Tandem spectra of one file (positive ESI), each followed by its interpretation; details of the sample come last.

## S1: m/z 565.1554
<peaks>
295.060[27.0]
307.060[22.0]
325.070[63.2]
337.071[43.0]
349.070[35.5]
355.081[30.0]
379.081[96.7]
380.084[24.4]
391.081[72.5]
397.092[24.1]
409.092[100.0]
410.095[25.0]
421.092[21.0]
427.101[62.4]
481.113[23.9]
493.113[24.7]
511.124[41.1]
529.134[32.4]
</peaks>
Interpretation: The ion is C26H29O14+. Estimated probability 1.00. Eluted at 3.5 min.

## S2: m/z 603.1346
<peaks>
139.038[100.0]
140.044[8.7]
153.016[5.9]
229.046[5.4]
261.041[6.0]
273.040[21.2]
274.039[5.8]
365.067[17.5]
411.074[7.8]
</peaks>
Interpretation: Likely formula C28H26O15 ([M+H]+, ion C28H27O15+). Estimated probability 0.82. Eluted at 3.9 min.

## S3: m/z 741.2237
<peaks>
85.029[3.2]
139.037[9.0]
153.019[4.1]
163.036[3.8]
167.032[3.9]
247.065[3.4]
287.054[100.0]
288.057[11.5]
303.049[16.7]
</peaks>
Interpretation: [M+H]+ of C33H40O19; a weak lead is CC1OC(Oc2c(-c3ccc(O)cc3)oc3cc(OC4OC(CO)C(O)C(O)C4OC4OC(C)C(O)C(O)C4O)cc(O)c3c2=O)C(O)C(O)C1O or something close to it. Estimated probability 0.52. Eluted at 3.9 min.
Ranked candidates for C33H40O19 [M+H]+: 0.16 Kaempferol-3-Glucoside-2''-Rhamnoside-7-Rhamnoside, CC1OC(Oc2cc(O)c3c(=O)c(OC4OC(CO)C(O)C(O)C4OC4OC(C)C(O)C(O)C4O)c(-c4ccc(O)cc4)oc3c2)C(O)C(O)C1O; 0.10 CC1OC(Oc2cc(O)c3c(=O)c(OC4OC(C)C(O)C(O)C4OC4OC(CO)C(O)C(O)C4O)c(-c4ccc(O)cc4)oc3c2)C(O)C(O)C1O; 0.09 CC1OC(Oc2c(-c3ccc(O)cc3)oc3cc(OC4OC(CO)C(O)C(O)C4OC4OC(C)C(O)C(O)C4O)cc(O)c3c2=O)C(O)C(O)C1O; 0.08 CC1OC(Oc2cc(O)c3c(=O)c(OC4OC(C)C(OC5OC(CO)C(O)C(O)C5O)C(O)C4O)c(-c4ccc(O)cc4)oc3c2)C(O)C(O)C1O; 0.57 none of these

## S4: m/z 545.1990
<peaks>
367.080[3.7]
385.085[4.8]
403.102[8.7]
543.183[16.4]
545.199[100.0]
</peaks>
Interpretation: Best ion formula, uncertain: C26H34NaO11+. Eluted at 4.0 min.

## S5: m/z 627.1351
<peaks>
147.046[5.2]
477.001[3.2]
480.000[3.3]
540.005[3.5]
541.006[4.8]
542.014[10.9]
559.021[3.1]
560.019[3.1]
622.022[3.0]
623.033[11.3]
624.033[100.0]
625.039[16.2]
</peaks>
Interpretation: The ion is C30H27O15+. This scan alone may not settle the call. Much of the strong signal is not assigned to this ion. Eluted at 4.3 min.

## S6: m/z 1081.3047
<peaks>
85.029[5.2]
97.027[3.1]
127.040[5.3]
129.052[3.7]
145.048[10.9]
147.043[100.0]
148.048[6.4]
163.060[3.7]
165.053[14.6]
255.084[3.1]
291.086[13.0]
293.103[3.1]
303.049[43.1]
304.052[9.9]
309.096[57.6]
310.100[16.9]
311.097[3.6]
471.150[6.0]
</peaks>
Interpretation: [M+H]+ of C48H56O28; a weak lead is CC1OC(OCC2OC(Oc3c(-c4ccc(O)c(O)c4)oc4cc(O)cc(O)c4c3=O)C(OC(=O)C=Cc3ccc(O)cc3)C(OC3OC(CO)C(O)C(O)C3O)C2O)C(O)C(OC2OC(CO)C(O)C(O)C2O)C1O or something close to it. Estimated probability 0.53. Eluted at 4.3 min.
Ranked candidates for C48H56O28 [M+H]+: 0.11 CC1OC(OCC2OC(Oc3c(-c4ccc(O)c(O)c4)oc4cc(O)cc(O)c4c3=O)C(OC(=O)C=Cc3ccc(O)cc3)C(OC3OC(CO)C(O)C(O)C3O)C2O)C(O)C(OC2OC(CO)C(O)C(O)C2O)C1O; 0.89 none of these

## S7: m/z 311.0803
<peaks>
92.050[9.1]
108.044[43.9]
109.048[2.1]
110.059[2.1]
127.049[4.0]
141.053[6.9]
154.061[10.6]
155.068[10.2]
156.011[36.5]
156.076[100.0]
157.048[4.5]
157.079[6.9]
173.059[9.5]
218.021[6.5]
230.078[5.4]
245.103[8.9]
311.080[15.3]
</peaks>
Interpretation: [M+H]+ of C12H14N4O4S, probably Sulfadimethoxine, COc1cc(NS(=O)(=O)c2ccc(N)cc2)nc(OC)n1. Estimated probability 0.79. Eluted at 4.3 min.
Ranked candidates for C12H14N4O4S [M+H]+: 0.79 Sulfadimethoxine, COc1cc(NS(=O)(=O)c2ccc(N)cc2)nc(OC)n1; 0.09 sulphamoprine, COc1cc(OC)nc(NS(=O)(=O)c2ccc(N)cc2)n1; 0.05 Sulfadoxine, COc1ncnc(NS(=O)(=O)c2ccc(N)cc2)c1OC; 0.07 none of these

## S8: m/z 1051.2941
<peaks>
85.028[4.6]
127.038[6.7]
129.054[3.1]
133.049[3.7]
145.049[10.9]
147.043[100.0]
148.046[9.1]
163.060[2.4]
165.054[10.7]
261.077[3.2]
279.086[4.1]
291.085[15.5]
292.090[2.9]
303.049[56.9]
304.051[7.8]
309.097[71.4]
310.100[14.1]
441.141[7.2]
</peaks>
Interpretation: Likely formula C47H54O27 ([M+H]+, ion C47H55O27+). Estimated probability 0.97. Eluted at 4.4 min.
Ranked candidates for C47H54O27 [M+H]+: 0.11 Camelliquercetiside A, CC1OC(OCC2OC(Oc3c(-c4ccc(O)c(O)c4)oc4cc(O)cc(O)c4c3=O)C(OC(=O)C=Cc3ccc(O)cc3)C(OC3OCC(O)C(O)C3O)C2O)C(O)C(OC2OC(CO)C(O)C(O)C2O)C1O; 0.89 none of these

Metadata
Source given for the study: food metagenome
Mass spectrometer: maXis
Study design: Food and beverage samples (tea, coffee, tomato, meat, milk and yogurt) were profiled by untargeted LC-MS/MS as part of a FoodOmics class project. The design is mainly a survey of food types, with some time-course tomato samples.
Run details: material: Black tea; extract: ethanol; method: C18 reversed-phase UHPLC, maXis Impact, positive mode
Data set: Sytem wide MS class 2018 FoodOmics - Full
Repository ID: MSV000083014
